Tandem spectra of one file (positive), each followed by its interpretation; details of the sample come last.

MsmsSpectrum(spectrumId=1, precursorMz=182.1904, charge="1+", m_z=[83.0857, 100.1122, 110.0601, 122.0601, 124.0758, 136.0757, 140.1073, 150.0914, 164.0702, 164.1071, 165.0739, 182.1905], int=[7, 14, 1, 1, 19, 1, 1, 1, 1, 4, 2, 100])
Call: Composition C12H24N+; not identified further. Retention time: 4.4 min.

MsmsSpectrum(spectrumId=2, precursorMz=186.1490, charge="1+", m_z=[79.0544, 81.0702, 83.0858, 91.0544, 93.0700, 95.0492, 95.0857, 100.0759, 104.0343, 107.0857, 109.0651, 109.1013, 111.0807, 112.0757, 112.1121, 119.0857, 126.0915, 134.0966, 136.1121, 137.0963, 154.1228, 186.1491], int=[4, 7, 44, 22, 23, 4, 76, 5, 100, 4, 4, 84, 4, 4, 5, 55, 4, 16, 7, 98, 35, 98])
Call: Composition C10H20NO2+; not identified further. Retention time: 5.7 min.
Peak formulas, by exact mass: 79.0544 C6H7+; 81.0702 C6H9+; 83.0858 C6H11+; 91.0544 C7H7+; 93.0700 C7H9+; 95.0492 C6H7O+; 95.0857 C7H11+; 100.0759 C5H10NO+; 109.1013 C8H13+; 112.0757 C6H10NO+; 112.1121 C7H14N+; 119.0857 C9H11+; 134.0966 C9H12N+; 136.1121 C9H14N+; 137.0963 C9H13O+; 154.1228 C9H16NO+; 186.1491 C10H20NO2+ (precursor)

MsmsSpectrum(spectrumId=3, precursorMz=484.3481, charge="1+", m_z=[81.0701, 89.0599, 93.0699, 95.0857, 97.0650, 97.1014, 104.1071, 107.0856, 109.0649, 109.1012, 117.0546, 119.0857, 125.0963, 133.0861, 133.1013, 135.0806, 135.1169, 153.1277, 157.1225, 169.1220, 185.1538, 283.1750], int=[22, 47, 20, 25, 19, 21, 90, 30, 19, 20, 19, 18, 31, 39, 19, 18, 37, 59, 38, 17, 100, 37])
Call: Ranked ion formulas (unconfirmed): C23H50NO9+ (score 0.62, explains 100%). If C23H50NO9+: assigned ions: 283.1750 C12H27O7+, 185.1538 C11H21O2+, 169.1220 C10H17O2+, 157.1225 C9H17O2+, 153.1277 C10H17O+, 135.1169 C10H15+, 135.0806 C9H11O+, 133.1013 C10H13+, 133.0861 C6H13O3+, 125.0963 C8H13O+, 119.0857 C9H11+, 117.0546 C5H9O3+, 109.1012 C8H13+, 109.0649 C7H9O+, 107.0856 C8H11+, 97.1014 C7H13+, 97.0650 C6H9O+, 95.0857 C7H11+, 93.0699 C7H9+, 89.0599 C4H9O2+, 81.0701 C6H9+. Retention time: 9.1 min.

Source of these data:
Source given for the study: Ocean Environmental Samples
Instrument: Q Exactive
Method: Q Exactive
Dataset: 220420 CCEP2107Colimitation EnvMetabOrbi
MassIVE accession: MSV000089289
